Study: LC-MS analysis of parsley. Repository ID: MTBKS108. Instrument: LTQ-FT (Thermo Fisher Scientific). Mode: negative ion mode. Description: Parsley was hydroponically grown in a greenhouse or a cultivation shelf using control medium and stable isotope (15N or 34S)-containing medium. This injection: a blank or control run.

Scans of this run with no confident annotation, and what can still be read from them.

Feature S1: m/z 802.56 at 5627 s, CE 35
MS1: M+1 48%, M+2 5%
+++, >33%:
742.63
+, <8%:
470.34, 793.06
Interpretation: Ion formula probably C43H81NO10P-. This spectrum alone may not be enough to confirm it.

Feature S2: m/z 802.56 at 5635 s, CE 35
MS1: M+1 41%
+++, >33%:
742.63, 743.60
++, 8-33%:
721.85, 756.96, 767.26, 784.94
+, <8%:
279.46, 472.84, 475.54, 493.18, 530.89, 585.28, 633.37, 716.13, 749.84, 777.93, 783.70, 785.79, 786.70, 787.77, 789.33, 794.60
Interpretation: Ion formula probably C43H81NO10P-. This spectrum alone may not be enough to confirm it.

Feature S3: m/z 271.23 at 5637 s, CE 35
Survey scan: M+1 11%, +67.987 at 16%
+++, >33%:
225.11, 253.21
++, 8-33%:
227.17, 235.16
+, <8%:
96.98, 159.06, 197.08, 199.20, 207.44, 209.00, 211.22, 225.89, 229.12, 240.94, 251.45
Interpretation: Ion formula probably C16H31O3-. This spectrum alone may not be enough to confirm it.

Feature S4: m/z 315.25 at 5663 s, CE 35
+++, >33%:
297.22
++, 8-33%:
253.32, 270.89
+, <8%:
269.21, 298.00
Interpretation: Ion formula probably C18H35O4-. A better scan would help confirm this.

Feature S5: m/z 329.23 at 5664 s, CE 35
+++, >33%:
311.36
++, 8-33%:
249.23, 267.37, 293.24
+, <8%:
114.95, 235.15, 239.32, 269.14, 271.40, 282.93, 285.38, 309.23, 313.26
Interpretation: Ion formula probably C18H33O5-. This ion alone may not settle the call.

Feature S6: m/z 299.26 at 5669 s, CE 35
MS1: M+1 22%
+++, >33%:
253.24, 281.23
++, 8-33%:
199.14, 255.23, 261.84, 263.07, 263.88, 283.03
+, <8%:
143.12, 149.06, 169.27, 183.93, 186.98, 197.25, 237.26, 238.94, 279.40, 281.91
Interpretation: Ion formula probably C18H35O3-. A better scan would help confirm this.

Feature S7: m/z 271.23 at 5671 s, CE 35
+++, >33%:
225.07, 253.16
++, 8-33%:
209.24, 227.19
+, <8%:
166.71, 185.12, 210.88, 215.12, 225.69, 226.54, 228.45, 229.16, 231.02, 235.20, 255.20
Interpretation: Ion formula probably C16H31O3-. This spectrum alone may not be enough to confirm it.

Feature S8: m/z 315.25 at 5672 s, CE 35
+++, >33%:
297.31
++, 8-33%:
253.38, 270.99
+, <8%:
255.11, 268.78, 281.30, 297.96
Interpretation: Ion formula probably C18H35O4-. A better scan would help confirm this.

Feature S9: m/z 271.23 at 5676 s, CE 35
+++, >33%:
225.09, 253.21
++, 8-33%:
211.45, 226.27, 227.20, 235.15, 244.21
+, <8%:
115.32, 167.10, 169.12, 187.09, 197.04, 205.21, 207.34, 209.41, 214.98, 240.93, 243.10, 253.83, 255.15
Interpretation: Ion formula probably C16H31O3-. This spectrum alone may not be enough to confirm it.

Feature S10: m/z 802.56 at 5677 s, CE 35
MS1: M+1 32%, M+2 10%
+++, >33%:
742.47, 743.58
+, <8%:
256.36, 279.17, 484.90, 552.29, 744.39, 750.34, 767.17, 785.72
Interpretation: Ion formula probably C43H81NO10P-. This spectrum alone may not be enough to confirm it.

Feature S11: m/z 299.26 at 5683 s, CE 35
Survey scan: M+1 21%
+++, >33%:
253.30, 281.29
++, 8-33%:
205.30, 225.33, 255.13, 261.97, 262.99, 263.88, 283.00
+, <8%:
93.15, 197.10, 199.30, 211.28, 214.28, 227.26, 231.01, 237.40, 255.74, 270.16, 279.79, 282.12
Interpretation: Ion formula probably C18H35O3-. A better scan would help confirm this.

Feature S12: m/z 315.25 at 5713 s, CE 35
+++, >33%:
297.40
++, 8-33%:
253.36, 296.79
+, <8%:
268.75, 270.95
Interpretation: Ion formula probably C18H35O4-. A better scan would help confirm this.

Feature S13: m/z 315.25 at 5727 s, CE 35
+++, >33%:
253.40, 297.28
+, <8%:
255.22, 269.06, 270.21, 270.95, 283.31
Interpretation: Ion formula probably C18H35O4-. A better scan would help confirm this.

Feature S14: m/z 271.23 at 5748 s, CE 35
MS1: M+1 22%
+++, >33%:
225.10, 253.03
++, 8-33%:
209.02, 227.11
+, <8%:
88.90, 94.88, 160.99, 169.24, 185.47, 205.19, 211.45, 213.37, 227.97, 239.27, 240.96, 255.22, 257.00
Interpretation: Ion formula probably C16H31O3-. This spectrum alone may not be enough to confirm it.

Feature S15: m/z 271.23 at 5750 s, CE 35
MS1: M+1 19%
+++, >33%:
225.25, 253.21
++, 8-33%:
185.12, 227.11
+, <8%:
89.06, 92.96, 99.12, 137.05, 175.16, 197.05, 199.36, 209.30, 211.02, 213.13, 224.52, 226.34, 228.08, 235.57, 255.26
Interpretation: Ion formula probably C16H31O3-. A better scan would help confirm this.

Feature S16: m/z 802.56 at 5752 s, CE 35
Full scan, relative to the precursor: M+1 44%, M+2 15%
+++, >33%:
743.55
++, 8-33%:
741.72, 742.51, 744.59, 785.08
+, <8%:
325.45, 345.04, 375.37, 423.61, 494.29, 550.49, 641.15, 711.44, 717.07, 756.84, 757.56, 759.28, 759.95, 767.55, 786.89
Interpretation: Ion formula probably C43H81NO10P-. This spectrum alone may not be enough to confirm it. (p = 0.64)
